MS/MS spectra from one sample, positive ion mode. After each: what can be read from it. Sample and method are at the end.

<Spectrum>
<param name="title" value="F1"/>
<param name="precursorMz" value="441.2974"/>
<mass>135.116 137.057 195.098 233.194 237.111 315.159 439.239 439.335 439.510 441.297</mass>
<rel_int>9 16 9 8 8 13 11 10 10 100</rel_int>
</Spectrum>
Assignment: [M+Na]+ of C26H42O4; a weak lead is Diisononyl phthalate, CC(C)CCCCCCOC(=O)c1ccccc1C(=O)OCCCCCCC(C)C or something close to it. Retention time: 532 s.

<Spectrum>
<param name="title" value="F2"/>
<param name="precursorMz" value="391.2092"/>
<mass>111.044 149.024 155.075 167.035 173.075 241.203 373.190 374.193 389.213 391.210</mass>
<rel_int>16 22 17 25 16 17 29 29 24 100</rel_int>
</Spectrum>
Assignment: Best ion formula, uncertain: C20H32NaO6+. This spectrum alone may not be enough to confirm it. Much of the strong signal is not assigned to this ion. Retention time: 296 s.

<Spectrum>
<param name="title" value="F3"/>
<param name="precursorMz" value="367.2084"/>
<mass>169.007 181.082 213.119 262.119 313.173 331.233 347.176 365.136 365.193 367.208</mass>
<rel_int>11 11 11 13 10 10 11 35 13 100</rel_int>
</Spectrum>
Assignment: Best ion formula, uncertain: C18H32NaO6+. This spectrum alone may not be enough to confirm it. Retention time: 199 s.

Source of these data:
Organism or sample type: Homo sapiens
Mass spectrometer: maXis
Material: swab of phone back
Method: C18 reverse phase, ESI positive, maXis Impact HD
Extract: ethanol-water (1:1)
Data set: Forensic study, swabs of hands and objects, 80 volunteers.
Keywords: Forensic, Objects, Human habitat, Hands, Skin, Swab
